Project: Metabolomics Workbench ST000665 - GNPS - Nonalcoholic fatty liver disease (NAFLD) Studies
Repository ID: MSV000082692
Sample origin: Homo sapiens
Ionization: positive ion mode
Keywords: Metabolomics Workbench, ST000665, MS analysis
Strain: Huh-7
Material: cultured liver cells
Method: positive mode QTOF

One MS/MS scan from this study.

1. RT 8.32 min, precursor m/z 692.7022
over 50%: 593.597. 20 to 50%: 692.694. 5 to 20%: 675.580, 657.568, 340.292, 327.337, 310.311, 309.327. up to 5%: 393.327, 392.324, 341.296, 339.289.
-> Formula candidates: C44H90N3O2+ 0.11.
